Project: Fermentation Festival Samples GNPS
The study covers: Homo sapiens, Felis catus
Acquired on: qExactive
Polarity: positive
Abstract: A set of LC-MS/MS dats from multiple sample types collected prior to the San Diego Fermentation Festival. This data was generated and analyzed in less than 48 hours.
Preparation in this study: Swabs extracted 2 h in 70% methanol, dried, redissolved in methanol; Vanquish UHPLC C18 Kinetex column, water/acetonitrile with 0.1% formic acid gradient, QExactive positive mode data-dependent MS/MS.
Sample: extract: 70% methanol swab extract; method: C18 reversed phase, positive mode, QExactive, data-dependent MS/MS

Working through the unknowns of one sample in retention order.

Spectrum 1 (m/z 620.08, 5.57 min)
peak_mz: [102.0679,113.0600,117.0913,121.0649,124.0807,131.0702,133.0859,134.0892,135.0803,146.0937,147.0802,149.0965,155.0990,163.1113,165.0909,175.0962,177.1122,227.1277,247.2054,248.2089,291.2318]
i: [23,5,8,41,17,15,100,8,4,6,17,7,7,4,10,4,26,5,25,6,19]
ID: Small ions: 149.0965 C10H13O+, 133.0859 C6H13O3+, 131.0702 C6H11O3+, 121.0649 C8H9O+, 117.0913 C6H13O2+.

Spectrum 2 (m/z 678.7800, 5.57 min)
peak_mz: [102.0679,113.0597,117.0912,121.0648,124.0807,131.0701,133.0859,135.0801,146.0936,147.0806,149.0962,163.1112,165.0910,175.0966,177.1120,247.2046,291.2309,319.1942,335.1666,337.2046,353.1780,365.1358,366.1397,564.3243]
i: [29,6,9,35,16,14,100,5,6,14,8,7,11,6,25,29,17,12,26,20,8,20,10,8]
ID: Small ions: 165.0910 C10H13O2+, 163.1112 C11H15O+, 149.0962 C10H13O+, 135.0801 C9H11O+, 133.0859 C6H13O3+, 131.0701 C6H11O3+, 121.0648 C8H9O+, 117.0912 C6H13O2+, 113.0597 C6H9O2+.

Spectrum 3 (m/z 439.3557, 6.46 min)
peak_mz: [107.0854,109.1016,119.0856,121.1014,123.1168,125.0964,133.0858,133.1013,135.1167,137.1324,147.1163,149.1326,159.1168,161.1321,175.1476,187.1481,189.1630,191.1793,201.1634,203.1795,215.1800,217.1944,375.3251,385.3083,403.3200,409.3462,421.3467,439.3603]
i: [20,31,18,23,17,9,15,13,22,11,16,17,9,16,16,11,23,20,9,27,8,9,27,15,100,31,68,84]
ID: Small ions: 161.1321 C12H17+, 159.1168 C12H15+, 149.1326 C11H17+, 147.1163 C11H15+, 137.1324 C10H17+, 135.1167 C10H15+, 133.1013 C10H13+, 133.0858 C6H13O3+, 125.0964 C8H13O+, 123.1168 C9H15+, 119.0856 C9H11+, 109.1016 C8H13+, 107.0854 C8H11+.

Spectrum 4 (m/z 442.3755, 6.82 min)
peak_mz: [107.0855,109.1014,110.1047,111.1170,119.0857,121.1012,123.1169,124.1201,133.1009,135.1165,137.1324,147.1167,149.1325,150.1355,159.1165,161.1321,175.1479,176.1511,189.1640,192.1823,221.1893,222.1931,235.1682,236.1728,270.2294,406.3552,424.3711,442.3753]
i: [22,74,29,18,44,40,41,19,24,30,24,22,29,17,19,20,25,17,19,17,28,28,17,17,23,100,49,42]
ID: The ion is C30H49O2+. The selected precursor is its M+1 isotope peak.

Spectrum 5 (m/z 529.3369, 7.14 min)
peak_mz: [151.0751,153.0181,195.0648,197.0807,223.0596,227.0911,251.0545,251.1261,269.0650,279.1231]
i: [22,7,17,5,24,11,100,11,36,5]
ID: No annotation.

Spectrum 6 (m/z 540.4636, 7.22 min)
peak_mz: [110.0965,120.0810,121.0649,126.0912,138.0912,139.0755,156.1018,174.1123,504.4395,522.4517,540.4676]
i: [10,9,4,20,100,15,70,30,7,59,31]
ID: Small ions: 174.1123 C8H16NO3+, 156.1018 C8H14NO2+, 139.0755 C8H11O2+, 138.0912 C8H12NO+, 126.0912 C7H12NO+, 120.0810 C8H10N+, 110.0965 C7H12N+.

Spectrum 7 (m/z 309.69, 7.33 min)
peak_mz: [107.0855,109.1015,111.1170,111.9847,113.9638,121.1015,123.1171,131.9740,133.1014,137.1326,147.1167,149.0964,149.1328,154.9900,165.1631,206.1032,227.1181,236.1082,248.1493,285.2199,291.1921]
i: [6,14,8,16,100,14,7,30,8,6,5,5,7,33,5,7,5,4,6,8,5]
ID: Small ions: 109.1015 C8H13+, 107.0855 C8H11+.

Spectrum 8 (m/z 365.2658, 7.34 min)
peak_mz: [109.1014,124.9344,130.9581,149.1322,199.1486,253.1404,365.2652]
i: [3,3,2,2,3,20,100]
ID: Small ions: 149.1322 C11H17+, 109.1014 C8H13+.

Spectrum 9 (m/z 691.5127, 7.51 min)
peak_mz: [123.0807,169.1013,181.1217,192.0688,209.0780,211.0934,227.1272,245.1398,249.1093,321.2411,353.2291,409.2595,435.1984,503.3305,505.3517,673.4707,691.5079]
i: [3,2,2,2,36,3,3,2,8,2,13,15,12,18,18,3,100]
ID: Small ions: 169.1013 C13H13+, 123.0807 C8H11O+.

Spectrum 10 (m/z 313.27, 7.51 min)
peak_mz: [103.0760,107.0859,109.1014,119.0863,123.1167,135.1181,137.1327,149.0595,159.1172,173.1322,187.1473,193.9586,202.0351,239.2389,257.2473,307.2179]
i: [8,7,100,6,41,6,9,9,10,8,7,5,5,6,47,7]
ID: Small ions: 109.1014 C8H13+, 107.0859 C8H11+.

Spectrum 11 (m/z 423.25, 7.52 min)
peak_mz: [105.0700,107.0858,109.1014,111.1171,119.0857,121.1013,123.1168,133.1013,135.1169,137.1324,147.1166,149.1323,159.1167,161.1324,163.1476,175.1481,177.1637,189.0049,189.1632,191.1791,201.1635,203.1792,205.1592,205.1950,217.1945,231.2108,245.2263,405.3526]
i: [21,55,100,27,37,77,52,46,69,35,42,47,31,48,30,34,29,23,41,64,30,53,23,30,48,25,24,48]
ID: Small ions: 163.1476 C12H19+, 161.1324 C12H17+, 159.1167 C12H15+, 149.1323 C11H17+, 147.1166 C11H15+, 137.1324 C10H17+, 135.1169 C10H15+, 133.1013 C10H13+, 123.1168 C9H15+, 119.0857 C9H11+, 111.1171 C8H15+, 109.1014 C8H13+, 107.0858 C8H11+, 105.0700 C8H9+.

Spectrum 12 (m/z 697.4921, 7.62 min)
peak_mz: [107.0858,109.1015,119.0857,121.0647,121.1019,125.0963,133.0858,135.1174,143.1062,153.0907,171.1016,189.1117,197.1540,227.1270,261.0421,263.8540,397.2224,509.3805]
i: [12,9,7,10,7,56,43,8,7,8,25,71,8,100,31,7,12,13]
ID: Small ions: 171.1016 C9H15O3+, 143.1062 C8H15O2+, 133.0858 C6H13O3+, 125.0963 C8H13O+, 121.0647 C8H9O+, 119.0857 C9H11+, 109.1015 C8H13+, 107.0858 C8H11+.

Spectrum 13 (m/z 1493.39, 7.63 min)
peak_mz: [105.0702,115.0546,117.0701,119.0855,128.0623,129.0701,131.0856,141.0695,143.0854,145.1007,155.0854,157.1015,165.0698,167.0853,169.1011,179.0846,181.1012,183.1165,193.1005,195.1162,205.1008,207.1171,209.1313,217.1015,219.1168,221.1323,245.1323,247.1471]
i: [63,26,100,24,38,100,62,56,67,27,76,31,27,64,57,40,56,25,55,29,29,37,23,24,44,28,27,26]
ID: Small ions: 169.1011 C13H13+, 157.1015 C12H13+, 155.0854 C12H11+, 145.1007 C11H13+, 143.0854 C11H11+, 141.0695 C11H9+, 131.0856 C10H11+, 129.0701 C10H9+, 119.0855 C9H11+, 117.0701 C9H9+, 115.0546 C9H7+, 105.0702 C8H9+.

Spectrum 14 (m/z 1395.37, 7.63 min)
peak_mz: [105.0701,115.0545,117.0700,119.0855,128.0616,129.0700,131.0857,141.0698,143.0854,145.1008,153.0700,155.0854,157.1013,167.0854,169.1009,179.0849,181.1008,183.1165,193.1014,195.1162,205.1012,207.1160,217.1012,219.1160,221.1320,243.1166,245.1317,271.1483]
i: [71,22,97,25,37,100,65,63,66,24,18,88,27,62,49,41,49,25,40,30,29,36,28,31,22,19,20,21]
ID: Small ions: 169.1009 C13H13+, 157.1013 C12H13+, 155.0854 C12H11+, 145.1008 C11H13+, 143.0854 C11H11+, 141.0698 C11H9+, 131.0857 C10H11+, 129.0700 C10H9+, 119.0855 C9H11+, 117.0700 C9H9+, 115.0545 C9H7+, 105.0701 C8H9+.

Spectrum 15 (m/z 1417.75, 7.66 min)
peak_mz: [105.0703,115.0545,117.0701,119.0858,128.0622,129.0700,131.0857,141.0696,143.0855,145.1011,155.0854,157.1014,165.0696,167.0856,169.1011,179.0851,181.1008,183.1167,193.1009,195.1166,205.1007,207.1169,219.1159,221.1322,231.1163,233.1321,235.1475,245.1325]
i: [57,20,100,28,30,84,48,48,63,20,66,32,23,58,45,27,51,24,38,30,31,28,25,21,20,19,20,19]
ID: Small ions: 169.1011 C13H13+, 157.1014 C12H13+, 155.0854 C12H11+, 145.1011 C11H13+, 143.0855 C11H11+, 141.0696 C11H9+, 131.0857 C10H11+, 129.0700 C10H9+, 119.0858 C9H11+, 117.0701 C9H9+, 115.0545 C9H7+, 105.0703 C8H9+.

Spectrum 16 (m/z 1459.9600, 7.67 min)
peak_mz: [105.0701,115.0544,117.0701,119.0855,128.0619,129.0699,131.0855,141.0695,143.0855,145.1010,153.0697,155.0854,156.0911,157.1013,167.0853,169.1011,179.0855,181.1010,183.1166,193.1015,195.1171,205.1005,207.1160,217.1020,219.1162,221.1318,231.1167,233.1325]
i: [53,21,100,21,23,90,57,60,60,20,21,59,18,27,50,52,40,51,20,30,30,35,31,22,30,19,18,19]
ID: Small ions: 169.1011 C13H13+, 157.1013 C12H13+, 155.0854 C12H11+, 145.1010 C11H13+, 143.0855 C11H11+, 141.0695 C11H9+, 131.0855 C10H11+, 129.0699 C10H9+, 119.0855 C9H11+, 117.0701 C9H9+, 115.0544 C9H7+, 105.0701 C8H9+.

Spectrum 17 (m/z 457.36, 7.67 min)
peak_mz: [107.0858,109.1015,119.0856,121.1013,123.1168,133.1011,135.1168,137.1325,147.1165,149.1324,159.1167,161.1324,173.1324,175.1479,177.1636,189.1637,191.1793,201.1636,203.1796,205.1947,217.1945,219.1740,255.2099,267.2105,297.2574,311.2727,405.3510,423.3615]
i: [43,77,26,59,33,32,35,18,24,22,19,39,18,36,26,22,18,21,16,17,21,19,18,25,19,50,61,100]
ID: Small ions: 173.1324 C13H17+, 161.1324 C12H17+, 159.1167 C12H15+, 149.1324 C11H17+, 147.1165 C11H15+, 137.1325 C10H17+, 135.1168 C10H15+, 133.1011 C10H13+, 123.1168 C9H15+, 119.0856 C9H11+, 109.1015 C8H13+, 107.0858 C8H11+.

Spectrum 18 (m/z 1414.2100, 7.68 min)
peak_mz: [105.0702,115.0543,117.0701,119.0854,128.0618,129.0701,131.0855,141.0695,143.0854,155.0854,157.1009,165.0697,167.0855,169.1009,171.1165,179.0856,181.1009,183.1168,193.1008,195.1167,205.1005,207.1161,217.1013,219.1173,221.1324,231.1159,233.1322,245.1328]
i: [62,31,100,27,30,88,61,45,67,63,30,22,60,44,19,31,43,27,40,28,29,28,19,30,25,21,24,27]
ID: Small ions: 171.1165 C13H15+, 169.1009 C13H13+, 157.1009 C12H13+, 155.0854 C12H11+, 143.0854 C11H11+, 141.0695 C11H9+, 131.0855 C10H11+, 129.0701 C10H9+, 119.0854 C9H11+, 117.0701 C9H9+, 115.0543 C9H7+, 105.0702 C8H9+.

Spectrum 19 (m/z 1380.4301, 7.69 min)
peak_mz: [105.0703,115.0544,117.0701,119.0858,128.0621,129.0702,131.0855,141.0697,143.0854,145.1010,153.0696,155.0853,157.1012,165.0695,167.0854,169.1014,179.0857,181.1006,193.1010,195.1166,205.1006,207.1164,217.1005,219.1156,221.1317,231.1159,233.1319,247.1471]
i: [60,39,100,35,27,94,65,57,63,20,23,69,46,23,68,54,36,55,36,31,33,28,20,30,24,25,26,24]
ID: Small ions: 169.1014 C13H13+, 157.1012 C12H13+, 155.0853 C12H11+, 145.1010 C11H13+, 143.0854 C11H11+, 141.0697 C11H9+, 131.0855 C10H11+, 129.0702 C10H9+, 119.0858 C9H11+, 117.0701 C9H9+, 115.0544 C9H7+, 105.0703 C8H9+.
